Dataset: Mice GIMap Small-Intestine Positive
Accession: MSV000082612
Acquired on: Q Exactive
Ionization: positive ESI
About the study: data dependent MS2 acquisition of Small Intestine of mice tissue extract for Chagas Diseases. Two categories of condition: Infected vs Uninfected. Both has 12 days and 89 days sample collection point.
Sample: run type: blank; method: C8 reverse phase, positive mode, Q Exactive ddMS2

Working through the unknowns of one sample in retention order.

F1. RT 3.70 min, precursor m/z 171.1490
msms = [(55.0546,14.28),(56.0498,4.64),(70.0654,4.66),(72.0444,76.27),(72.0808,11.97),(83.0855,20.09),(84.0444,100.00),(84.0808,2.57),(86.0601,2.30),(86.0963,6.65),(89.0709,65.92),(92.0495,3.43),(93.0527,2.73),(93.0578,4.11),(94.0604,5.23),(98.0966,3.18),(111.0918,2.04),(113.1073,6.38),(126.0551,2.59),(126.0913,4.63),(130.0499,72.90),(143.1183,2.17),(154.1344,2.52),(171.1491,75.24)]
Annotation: Ion formula probably C9H19N2O+.
Peak formulas, by exact mass: 55.0546 C4H7+ | 56.0498 C3H6N+ | 70.0654 C4H8N+ | 72.0444 C3H6NO+ (C6H13N lost) | 72.0808 C4H10N+ (C5H9NO lost) | 83.0855 C6H11+ (C3H8N2O lost) | 84.0444 C4H6NO+ (C5H13N lost) | 86.0963 C5H12N+ (C4H7NO lost) | 89.0709 C3H9N2O+ (C6H10 lost) | 113.1073 C6H13N2+ (C3H6O lost) | 126.0913 C7H12NO+ (C2H7N lost) | 171.1491 C9H19N2O+ (precursor)

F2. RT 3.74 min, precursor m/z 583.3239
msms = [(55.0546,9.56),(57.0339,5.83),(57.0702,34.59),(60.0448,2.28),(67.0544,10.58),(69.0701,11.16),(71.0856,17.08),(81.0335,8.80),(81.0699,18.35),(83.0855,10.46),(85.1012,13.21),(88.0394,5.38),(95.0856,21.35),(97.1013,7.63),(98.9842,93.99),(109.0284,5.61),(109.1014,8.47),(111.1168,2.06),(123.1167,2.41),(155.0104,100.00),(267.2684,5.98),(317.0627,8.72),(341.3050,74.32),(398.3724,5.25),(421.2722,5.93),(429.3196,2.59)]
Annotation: Likely the lipid LPI 18:0 (C27H53O12P, [M+H-H2O]+).
Peak formulas, by exact mass: 55.0546 C4H7+ | 57.0339 C3H5O+ | 57.0702 C4H9+ | 67.0544 C5H7+ | 69.0701 C5H9+ | 71.0856 C5H11+ | 81.0335 C5H5O+ | 81.0699 C6H9+ | 83.0855 C6H11+ | 85.1012 C6H13+ | 95.0856 C7H11+ | 97.1013 C7H13+ | 98.9842 H4O4P+ | 109.0284 C6H5O2+ | 109.1014 C8H13+ | 155.0104 C3H8O5P+ | 267.2684 C18H35O+ | 317.0627 C9H18O10P+ | 341.3050 C21H41O3+ | 421.2722 C21H42O6P+

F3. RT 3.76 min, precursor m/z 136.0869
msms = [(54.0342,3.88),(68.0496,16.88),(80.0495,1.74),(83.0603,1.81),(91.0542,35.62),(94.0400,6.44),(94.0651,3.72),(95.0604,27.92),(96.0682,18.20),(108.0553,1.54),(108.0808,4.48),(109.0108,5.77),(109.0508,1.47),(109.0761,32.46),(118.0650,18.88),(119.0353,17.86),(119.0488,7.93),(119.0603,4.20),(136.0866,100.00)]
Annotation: The ion is C7H10N3+.
Peak formulas, by exact mass: 54.0342 C3H4N+ (C4H6N2 lost) | 68.0496 C4H6N+ (C3H4N2 lost) | 80.0495 C5H6N+ (C2H4N2 lost) | 83.0603 C4H7N2+ (C3H3N lost) | 94.0400 C4H4N3+ (C3H6 lost) | 94.0651 C6H8N+ (CH2N2 lost) | 95.0604 C5H7N2+ (C2H3N lost) | 108.0553 C5H6N3+ (C2H4 lost) | 109.0761 C6H9N2+ (HCN lost) | 119.0603 C7H7N2+ (NH3 lost) | 136.0866 C7H10N3+ (precursor)

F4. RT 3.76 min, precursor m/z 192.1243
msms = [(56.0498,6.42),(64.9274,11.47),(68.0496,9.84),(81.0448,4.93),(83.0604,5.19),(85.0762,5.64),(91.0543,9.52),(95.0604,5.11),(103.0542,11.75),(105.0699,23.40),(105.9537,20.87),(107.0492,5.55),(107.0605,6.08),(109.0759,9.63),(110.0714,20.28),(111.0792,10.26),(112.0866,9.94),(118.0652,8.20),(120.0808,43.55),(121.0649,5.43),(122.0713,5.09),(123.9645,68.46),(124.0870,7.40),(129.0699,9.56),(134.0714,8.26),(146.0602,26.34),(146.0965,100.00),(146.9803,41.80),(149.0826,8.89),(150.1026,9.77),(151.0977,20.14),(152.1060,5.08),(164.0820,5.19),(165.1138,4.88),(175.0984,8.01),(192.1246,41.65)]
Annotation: Ion formula probably C9H14N5+. Much of the strong signal is not assigned to this ion.

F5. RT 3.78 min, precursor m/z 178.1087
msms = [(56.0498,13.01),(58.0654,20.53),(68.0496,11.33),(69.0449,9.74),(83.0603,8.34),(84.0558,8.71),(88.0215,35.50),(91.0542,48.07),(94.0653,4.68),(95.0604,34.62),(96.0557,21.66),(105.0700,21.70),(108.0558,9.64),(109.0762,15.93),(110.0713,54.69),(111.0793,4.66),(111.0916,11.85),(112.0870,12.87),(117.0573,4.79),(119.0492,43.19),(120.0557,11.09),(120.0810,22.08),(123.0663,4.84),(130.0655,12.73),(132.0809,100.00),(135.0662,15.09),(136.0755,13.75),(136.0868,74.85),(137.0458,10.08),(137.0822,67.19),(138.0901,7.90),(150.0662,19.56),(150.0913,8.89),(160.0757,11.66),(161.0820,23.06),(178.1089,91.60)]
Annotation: The ion is C8H12N5+.
Peak formulas, by exact mass: 56.0498 C3H6N+ | 58.0654 C3H8N+ | 68.0496 C4H6N+ | 69.0449 C3H5N2+ | 83.0603 C4H7N2+ (C4H5N3 lost) | 84.0558 C3H6N3+ (C5H6N2 lost) | 94.0653 C6H8N+ (C2H4N4 lost) | 95.0604 C5H7N2+ (C3H5N3 lost) | 96.0557 C4H6N3+ (C4H6N2 lost) | 108.0558 C5H6N3+ (C3H6N2 lost) | 109.0762 C6H9N2+ (C2H3N3 lost) | 110.0713 C5H8N3+ (C3H4N2 lost) | 111.0916 C6H11N2+ (C2HN3 lost) | 112.0870 C5H10N3+ (C3H2N2 lost) | 120.0557 C6H6N3+ (C2H6N2 lost) | 123.0663 C5H7N4+ (C3H5N lost) | 135.0662 C6H7N4+ (C2H5N lost) | 136.0868 C7H10N3+ (CH2N2 lost) | 137.0822 C6H9N4+ (C2H3N lost) | 161.0820 C8H9N4+ (NH3 lost) | 178.1089 C8H12N5+ (precursor)

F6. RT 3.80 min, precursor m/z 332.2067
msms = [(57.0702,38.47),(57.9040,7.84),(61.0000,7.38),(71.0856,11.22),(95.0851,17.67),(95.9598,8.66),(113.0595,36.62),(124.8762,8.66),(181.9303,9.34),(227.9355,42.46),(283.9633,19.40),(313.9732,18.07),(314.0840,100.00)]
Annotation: Ion formula probably C16H30NO6+. A better scan would help confirm this.

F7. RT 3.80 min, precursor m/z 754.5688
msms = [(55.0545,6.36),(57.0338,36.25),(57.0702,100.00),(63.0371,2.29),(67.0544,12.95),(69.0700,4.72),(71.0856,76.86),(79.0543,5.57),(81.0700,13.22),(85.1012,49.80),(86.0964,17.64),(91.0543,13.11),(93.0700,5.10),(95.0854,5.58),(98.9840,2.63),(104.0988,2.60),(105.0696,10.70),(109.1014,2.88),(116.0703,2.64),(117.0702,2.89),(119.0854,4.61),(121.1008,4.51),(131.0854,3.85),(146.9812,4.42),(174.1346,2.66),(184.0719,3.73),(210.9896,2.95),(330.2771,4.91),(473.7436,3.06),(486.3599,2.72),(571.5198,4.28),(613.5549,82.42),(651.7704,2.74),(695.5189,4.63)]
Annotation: Low-mass fragments fit 105.0696 C8H9+, 95.0854 C7H11+, 93.0700 C7H9+, 91.0543 C7H7+, 86.0964 C5H12N+, 85.1012 C6H13+, 81.0700 C6H9+, 79.0543 C6H7+, 71.0856 C5H11+, 67.0544 C5H7+, 57.0702 C4H9+, 57.0338 C3H5O+, 55.0545 C4H7+.

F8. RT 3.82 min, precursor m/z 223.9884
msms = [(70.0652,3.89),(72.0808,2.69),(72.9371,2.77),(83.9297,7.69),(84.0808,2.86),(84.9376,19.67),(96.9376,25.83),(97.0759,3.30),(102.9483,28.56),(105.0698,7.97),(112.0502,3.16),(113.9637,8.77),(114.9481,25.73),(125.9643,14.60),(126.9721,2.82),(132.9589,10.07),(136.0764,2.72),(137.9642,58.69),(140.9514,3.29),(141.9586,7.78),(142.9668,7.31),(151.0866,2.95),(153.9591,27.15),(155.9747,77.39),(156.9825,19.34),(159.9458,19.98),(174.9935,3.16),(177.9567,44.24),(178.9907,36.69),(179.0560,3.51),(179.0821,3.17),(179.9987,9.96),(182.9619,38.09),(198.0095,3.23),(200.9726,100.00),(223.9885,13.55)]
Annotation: Likely inorganic or metal-containing ion. A better scan would help confirm this.

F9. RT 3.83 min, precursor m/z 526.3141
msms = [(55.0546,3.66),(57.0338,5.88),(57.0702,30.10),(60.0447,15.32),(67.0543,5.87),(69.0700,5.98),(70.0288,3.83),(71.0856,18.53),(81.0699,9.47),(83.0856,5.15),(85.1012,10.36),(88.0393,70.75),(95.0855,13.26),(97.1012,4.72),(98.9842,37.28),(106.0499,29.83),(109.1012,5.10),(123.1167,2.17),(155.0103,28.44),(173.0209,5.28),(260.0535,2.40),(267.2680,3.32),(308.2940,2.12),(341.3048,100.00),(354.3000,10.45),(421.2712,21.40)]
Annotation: A weak lead: LPS 18:0, C24H48NO9P, [M+H]+.
Peak formulas, by exact mass: 57.0338 C3H5O+ | 57.0702 C4H9+ | 60.0447 C2H6NO+ | 67.0543 C5H7+ | 69.0700 C5H9+ | 71.0856 C5H11+ | 81.0699 C6H9+ | 83.0856 C6H11+ | 85.1012 C6H13+ | 88.0393 C3H6NO2+ | 95.0855 C7H11+ | 97.1012 C7H13+ | 98.9842 H4O4P+ | 106.0499 C3H8NO3+ | 109.1012 C8H13+ | 155.0103 C3H8O5P+ | 173.0209 C3H10O6P+ | 341.3048 C21H41O3+ | 354.3000 C21H40NO3+ | 421.2712 C21H42O6P+

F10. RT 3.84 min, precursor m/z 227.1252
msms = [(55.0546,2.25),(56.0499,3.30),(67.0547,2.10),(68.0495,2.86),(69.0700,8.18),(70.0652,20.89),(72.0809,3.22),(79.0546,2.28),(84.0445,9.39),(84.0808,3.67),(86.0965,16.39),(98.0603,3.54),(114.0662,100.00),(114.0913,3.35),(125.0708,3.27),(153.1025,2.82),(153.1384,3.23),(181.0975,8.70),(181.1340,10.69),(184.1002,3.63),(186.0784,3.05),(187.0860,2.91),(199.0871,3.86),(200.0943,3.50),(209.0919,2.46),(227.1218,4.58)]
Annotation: Ion formula probably C8H15N6O2+. This ion alone may not settle the call.
Peak formulas, by exact mass: 70.0652 C4H8N+ | 84.0445 C4H6NO+ | 86.0965 C5H12N+ | 114.0662 C4H8N3O+

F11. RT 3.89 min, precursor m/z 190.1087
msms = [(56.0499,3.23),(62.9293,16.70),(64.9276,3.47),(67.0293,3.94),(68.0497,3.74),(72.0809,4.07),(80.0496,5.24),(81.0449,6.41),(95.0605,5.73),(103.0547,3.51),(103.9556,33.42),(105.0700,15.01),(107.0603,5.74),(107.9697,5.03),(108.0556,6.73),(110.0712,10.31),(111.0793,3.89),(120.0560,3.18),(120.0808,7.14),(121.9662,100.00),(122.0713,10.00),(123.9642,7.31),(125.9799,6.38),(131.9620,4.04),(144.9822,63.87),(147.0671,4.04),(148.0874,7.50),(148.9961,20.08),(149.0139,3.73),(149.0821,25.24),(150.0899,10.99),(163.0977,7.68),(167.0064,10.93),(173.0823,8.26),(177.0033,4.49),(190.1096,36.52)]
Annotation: The ion is C9H12N5+. A better scan would help confirm this. Much of the strong signal is not assigned to this ion.

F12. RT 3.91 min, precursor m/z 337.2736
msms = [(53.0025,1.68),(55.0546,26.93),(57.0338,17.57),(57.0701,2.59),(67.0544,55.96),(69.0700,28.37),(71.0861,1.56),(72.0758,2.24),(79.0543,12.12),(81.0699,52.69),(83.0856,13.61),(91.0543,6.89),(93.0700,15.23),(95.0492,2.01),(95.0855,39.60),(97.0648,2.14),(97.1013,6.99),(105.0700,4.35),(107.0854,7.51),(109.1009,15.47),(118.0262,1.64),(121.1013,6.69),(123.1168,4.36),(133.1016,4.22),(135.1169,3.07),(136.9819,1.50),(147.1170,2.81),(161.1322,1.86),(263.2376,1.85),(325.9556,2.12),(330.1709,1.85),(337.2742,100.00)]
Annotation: Likely the lipid MG 18:2 (C21H38O4, [M+H-H2O]+).
Peak formulas, by exact mass: 55.0546 C4H7+ | 57.0338 C3H5O+ | 57.0701 C4H9+ | 67.0544 C5H7+ | 69.0700 C5H9+ | 79.0543 C6H7+ | 81.0699 C6H9+ | 83.0856 C6H11+ | 91.0543 C7H7+ | 93.0700 C7H9+ | 95.0855 C7H11+ | 97.1013 C7H13+ | 105.0700 C8H9+ | 107.0854 C8H11+ | 109.1009 C8H13+ | 121.1013 C9H13+ | 123.1168 C9H15+ | 133.1016 C10H13+ | 135.1169 C10H15+ | 147.1170 C11H15+ | 337.2742 C21H37O3+ (precursor)

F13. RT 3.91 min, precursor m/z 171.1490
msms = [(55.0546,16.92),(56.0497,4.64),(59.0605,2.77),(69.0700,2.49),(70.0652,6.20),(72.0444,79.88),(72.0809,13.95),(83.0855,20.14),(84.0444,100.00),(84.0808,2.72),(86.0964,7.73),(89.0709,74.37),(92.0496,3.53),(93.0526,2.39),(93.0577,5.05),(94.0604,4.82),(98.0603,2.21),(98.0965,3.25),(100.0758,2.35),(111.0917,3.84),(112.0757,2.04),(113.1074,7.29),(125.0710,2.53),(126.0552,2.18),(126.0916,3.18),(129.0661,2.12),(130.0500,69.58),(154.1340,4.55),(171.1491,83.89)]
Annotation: Ion formula probably C9H19N2O+.
Peak formulas, by exact mass: 55.0546 C4H7+ | 56.0497 C3H6N+ | 70.0652 C4H8N+ | 72.0444 C3H6NO+ (C6H13N lost) | 72.0809 C4H10N+ (C5H9NO lost) | 83.0855 C6H11+ (C3H8N2O lost) | 84.0444 C4H6NO+ (C5H13N lost) | 86.0964 C5H12N+ (C4H7NO lost) | 89.0709 C3H9N2O+ (C6H10 lost) | 113.1074 C6H13N2+ (C3H6O lost) | 171.1491 C9H19N2O+ (precursor)

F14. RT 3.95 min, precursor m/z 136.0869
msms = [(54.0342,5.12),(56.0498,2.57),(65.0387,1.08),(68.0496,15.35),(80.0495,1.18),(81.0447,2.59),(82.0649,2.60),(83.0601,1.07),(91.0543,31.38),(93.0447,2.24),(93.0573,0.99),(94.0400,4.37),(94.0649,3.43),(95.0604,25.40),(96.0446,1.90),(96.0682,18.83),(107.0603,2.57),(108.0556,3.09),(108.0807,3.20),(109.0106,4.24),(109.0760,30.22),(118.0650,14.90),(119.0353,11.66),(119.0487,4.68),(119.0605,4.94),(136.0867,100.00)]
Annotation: The ion is C7H10N3+.
Peak formulas, by exact mass: 54.0342 C3H4N+ (C4H6N2 lost) | 56.0498 C3H6N+ (C4H4N2 lost) | 68.0496 C4H6N+ (C3H4N2 lost) | 81.0447 C4H5N2+ (C3H5N lost) | 82.0649 C5H8N+ (C2H2N2 lost) | 93.0447 C5H5N2+ (C2H5N lost) | 94.0400 C4H4N3+ (C3H6 lost) | 94.0649 C6H8N+ (CH2N2 lost) | 95.0604 C5H7N2+ (C2H3N lost) | 107.0603 C6H7N2+ (CH3N lost) | 108.0556 C5H6N3+ (C2H4 lost) | 109.0760 C6H9N2+ (HCN lost) | 119.0605 C7H7N2+ (NH3 lost) | 136.0867 C7H10N3+ (precursor)

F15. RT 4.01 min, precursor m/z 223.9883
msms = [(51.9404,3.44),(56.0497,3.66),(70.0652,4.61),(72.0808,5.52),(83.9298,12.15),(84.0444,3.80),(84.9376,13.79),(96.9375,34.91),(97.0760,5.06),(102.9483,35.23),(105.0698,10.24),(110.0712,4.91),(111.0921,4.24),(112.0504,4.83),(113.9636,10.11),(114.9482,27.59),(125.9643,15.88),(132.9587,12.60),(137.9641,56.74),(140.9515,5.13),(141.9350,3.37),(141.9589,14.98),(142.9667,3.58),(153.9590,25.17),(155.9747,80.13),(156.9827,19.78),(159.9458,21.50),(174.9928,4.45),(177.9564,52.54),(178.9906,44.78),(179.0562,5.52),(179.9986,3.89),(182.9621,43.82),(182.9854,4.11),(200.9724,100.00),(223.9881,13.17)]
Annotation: Likely inorganic or metal-containing ion.

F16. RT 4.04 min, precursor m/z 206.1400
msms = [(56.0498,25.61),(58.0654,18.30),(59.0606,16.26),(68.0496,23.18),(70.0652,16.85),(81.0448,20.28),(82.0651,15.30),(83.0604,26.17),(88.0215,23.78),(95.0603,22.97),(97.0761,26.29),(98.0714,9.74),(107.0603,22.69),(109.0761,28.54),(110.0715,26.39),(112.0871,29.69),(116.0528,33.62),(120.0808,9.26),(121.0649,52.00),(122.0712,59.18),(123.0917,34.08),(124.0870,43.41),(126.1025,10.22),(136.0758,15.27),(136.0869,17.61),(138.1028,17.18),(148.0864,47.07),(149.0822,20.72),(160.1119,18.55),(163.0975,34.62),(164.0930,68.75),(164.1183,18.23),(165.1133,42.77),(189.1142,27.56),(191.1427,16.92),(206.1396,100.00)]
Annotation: Ion formula probably C10H16N5+.
Peak formulas, by exact mass: 56.0498 C3H6N+ | 58.0654 C3H8N+ | 59.0606 C2H7N2+ | 68.0496 C4H6N+ | 70.0652 C4H8N+ | 81.0448 C4H5N2+ | 82.0651 C5H8N+ | 83.0604 C4H7N2+ | 95.0603 C5H7N2+ | 97.0761 C5H9N2+ | 98.0714 C4H8N3+ | 107.0603 C6H7N2+ (C4H9N3 lost) | 109.0761 C6H9N2+ (C4H7N3 lost) | 110.0715 C5H8N3+ (C5H8N2 lost) | 112.0871 C5H10N3+ (C5H6N2 lost) | 120.0808 C8H10N+ (C2H6N4 lost) | 122.0712 C6H8N3+ (C4H8N2 lost) | 123.0917 C7H11N2+ (C3H5N3 lost) | 124.0870 C6H10N3+ (C4H6N2 lost) | 126.1025 C6H12N3+ (C4H4N2 lost) | 136.0869 C7H10N3+ (C3H6N2 lost) | 138.1028 C7H12N3+ (C3H4N2 lost) | 148.0864 C8H10N3+ (C2H6N2 lost) | 149.0822 C7H9N4+ (C3H7N lost) | 163.0975 C8H11N4+ (C2H5N lost) | 164.0930 C7H10N5+ (C3H6 lost) | 164.1183 C9H14N3+ (CH2N2 lost) | 165.1133 C8H13N4+ (C2H3N lost) | 189.1142 C10H13N4+ (NH3 lost) | 206.1396 C10H16N5+ (precursor)
